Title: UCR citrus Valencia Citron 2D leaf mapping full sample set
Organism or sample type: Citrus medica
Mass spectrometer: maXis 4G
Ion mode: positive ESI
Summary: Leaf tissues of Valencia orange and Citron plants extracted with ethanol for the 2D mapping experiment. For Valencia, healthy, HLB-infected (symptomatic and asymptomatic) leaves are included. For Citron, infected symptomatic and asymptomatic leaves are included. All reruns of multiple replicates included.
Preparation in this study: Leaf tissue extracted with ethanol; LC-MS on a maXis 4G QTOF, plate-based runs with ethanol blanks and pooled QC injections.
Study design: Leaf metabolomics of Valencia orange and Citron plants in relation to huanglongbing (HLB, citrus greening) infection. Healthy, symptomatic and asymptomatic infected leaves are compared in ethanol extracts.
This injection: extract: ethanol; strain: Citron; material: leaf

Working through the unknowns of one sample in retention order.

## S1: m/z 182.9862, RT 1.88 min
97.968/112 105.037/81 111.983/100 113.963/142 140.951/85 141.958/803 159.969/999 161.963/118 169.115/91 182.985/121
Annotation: Reads as inorganic or metal-containing ion.

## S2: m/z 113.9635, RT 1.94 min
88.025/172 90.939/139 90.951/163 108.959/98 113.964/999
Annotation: Likely iron adduct ion: FeC2H4NO+. A better scan would help confirm this.

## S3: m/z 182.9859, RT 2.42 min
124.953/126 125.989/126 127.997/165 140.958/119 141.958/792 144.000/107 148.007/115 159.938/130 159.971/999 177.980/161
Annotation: Composition C9H4NaOS+; not identified further. A better scan would help confirm this. Some main peaks are unassigned, so the spectrum may be mixed.

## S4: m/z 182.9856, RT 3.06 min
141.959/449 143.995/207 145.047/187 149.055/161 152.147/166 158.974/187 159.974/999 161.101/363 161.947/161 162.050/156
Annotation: Reads as inorganic or metal-containing ion. A better scan would help confirm this.

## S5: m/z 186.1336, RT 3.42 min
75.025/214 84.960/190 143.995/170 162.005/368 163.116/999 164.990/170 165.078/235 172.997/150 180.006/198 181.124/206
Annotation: No confident formula. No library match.

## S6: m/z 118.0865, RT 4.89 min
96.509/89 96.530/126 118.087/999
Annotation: Composition C5H12NO2+; not identified further. A better scan would help confirm this.

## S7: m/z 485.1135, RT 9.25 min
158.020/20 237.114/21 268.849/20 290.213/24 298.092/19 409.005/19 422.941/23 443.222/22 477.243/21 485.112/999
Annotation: Ion formula probably C23H21F3N2NaO3S+. Another ion of the same compound would help confirm this.

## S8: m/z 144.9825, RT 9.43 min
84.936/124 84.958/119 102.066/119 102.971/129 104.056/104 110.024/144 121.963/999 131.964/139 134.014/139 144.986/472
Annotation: Ion formula probably C2H7ClO3P+. A better scan would help confirm this. Some main peaks are unassigned, so the spectrum may be mixed.

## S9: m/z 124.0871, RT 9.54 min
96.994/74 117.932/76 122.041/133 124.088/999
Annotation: Ion formula probably C6H10N3+.

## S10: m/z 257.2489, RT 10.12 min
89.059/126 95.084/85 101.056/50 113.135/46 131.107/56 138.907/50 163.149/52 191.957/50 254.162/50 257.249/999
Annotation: Likely formula C16H32O2 ([M+H]+, ion C16H33O2+).

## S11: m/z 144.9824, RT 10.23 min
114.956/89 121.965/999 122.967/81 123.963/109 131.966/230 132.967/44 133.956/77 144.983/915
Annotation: Reads as inorganic or metal-containing ion.

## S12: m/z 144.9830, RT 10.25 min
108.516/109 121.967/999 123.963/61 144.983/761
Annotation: Ion formula probably C5H2N2NaS+. A better scan would help confirm this. Some main peaks are unassigned, so the spectrum may be mixed.

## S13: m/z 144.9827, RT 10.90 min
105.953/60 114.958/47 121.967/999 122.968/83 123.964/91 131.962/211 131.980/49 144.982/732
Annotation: Reads as inorganic or metal-containing ion.

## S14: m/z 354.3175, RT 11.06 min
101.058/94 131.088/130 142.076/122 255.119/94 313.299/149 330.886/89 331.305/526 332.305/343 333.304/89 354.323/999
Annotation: No confident formula. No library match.

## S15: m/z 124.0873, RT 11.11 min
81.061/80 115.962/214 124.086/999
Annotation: Ion formula probably C6H10N3+. A better scan would help confirm this.
